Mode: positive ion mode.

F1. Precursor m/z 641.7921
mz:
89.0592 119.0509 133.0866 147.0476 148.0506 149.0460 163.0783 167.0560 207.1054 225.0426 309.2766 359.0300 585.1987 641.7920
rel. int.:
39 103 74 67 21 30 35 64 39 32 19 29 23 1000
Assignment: Small ions: 89.0592 C4H9O2+. Formula: undetermined. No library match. Retention time: 492 s.

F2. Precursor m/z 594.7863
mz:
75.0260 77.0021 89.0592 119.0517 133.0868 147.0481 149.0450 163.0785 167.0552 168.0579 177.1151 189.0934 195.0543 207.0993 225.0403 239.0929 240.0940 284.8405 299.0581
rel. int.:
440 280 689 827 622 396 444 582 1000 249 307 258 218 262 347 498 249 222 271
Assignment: Small ions: 89.0592 C4H9O2+. Formula: undetermined. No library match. Retention time: 494 s.

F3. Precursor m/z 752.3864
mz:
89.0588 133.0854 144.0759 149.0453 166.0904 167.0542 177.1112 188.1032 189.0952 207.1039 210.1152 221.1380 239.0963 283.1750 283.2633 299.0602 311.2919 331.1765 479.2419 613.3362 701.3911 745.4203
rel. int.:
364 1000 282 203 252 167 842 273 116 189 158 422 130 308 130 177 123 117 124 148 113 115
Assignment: Small ions: 144.0759 C5H10N3O2+, 89.0588 C4H9O2+. Formula: undetermined. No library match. Retention time: 497 s.

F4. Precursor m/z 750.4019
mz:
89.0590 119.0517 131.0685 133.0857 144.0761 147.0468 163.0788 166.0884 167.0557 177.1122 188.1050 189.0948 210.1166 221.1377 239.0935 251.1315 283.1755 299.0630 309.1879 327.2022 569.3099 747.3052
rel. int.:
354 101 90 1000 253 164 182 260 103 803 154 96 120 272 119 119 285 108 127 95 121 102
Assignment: Small ions: 144.0761 C5H10N3O2+, 89.0590 C4H9O2+. Formula: undetermined. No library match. Retention time: 498 s.

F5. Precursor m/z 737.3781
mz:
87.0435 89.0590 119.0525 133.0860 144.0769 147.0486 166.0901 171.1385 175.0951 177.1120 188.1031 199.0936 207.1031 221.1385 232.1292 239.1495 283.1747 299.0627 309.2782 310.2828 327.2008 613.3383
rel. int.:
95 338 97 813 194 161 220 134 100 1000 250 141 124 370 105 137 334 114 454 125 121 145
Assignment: Small ions: 171.1385 C10H19O2+, 89.0590 C4H9O2+, 87.0435 C4H7O2+. Formula: undetermined. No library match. Retention time: 498 s.

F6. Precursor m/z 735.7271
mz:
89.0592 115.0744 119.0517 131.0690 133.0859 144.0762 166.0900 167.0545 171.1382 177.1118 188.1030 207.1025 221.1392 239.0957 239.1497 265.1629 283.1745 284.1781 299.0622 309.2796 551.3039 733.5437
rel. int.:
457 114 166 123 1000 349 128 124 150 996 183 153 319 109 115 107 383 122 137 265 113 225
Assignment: Small ions: 144.0762 C5H10N3O2+, 89.0592 C4H9O2+. Formula: undetermined. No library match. Retention time: 500 s.

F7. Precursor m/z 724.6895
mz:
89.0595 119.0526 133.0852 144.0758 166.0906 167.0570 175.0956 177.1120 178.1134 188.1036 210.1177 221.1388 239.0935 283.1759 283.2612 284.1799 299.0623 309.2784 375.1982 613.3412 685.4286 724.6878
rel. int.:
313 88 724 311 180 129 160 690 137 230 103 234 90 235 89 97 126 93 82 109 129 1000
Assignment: Small ions: 144.0758 C5H10N3O2+, 89.0595 C4H9O2+. Formula: undetermined. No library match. Retention time: 500 s.

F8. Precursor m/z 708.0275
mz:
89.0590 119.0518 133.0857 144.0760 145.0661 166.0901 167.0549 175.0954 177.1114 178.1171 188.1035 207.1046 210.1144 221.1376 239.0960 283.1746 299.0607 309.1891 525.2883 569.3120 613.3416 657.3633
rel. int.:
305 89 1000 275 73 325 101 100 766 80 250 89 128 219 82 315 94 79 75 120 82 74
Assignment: Small ions: 144.0760 C5H10N3O2+, 89.0590 C4H9O2+. Formula: undetermined. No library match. Retention time: 501 s.

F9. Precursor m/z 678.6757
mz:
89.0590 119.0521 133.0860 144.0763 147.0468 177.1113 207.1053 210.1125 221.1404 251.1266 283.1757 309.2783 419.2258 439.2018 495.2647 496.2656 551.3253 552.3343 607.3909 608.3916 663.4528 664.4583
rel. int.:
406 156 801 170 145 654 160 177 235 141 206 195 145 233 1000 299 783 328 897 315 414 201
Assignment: Small ions: 144.0763 C5H10N3O2+, 89.0590 C4H9O2+. Formula: undetermined. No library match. Retention time: 505 s.

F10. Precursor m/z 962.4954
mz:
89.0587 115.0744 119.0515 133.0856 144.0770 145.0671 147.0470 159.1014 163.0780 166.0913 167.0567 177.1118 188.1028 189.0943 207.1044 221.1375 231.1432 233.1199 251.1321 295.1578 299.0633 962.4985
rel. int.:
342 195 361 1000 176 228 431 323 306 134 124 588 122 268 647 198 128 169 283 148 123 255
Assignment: Small ions: 89.0587 C4H9O2+. Formula: undetermined. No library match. Retention time: 506 s.

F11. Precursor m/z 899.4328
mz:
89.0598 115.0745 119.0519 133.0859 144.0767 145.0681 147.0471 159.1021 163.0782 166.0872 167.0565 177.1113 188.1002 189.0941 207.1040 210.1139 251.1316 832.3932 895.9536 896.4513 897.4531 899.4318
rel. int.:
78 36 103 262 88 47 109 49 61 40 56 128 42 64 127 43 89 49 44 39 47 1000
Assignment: Small ions: 166.0872 C9H12NO2+, 159.1021 C8H15O3+, 89.0598 C4H9O2+. Formula: undetermined. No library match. Retention time: 510 s.

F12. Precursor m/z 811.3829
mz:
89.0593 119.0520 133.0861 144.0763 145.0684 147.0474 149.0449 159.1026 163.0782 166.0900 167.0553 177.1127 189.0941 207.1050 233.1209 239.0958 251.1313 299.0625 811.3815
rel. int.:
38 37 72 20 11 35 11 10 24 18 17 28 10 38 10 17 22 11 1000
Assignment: Small ions: 159.1026 C8H15O3+, 144.0763 C5H10N3O2+, 89.0593 C4H9O2+. Formula: undetermined. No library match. Retention time: 513 s.

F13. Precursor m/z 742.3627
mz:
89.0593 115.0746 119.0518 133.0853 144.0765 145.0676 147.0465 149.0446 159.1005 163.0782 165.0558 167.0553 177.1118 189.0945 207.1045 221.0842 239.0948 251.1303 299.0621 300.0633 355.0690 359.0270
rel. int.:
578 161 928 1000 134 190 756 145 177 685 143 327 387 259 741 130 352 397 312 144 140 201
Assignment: Small ions: 144.0765 C5H10N3O2+, 89.0593 C4H9O2+. Formula: undetermined. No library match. Retention time: 517 s.

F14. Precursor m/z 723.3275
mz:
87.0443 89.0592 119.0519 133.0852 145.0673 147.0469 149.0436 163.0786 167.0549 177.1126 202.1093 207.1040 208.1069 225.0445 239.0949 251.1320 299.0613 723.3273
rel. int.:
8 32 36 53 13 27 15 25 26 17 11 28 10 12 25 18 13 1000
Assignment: Small ions: 89.0592 C4H9O2+, 87.0443 C4H7O2+. Formula: undetermined. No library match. Retention time: 517 s.

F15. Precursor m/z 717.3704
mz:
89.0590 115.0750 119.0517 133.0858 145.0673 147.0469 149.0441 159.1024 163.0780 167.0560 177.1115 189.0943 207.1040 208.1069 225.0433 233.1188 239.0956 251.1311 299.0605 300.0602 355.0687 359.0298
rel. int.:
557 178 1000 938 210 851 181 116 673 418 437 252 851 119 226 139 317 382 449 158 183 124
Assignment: Small ions: 159.1024 C8H15O3+, 89.0590 C4H9O2+. Formula: undetermined. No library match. Retention time: 518 s.

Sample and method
Source: Homo sapiens
Mass spectrometer: maXis
Preparation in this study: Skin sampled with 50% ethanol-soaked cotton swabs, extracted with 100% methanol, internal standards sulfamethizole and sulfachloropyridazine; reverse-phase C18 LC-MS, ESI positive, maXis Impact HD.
Study design: Skin swab metabolomics from transplant recipients on immunosuppressant therapy. Swabs were taken from face, hand and axilla at two visits (clinic ). The design supports comparing body sites within the same subjects.
Treatment: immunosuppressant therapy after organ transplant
Side: Right
Time: lab visit
Material: hand skin swab
Extract: methanol 100%
Method: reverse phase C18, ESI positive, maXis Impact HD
Clinical group: transplant recipients, chronic illness
Study: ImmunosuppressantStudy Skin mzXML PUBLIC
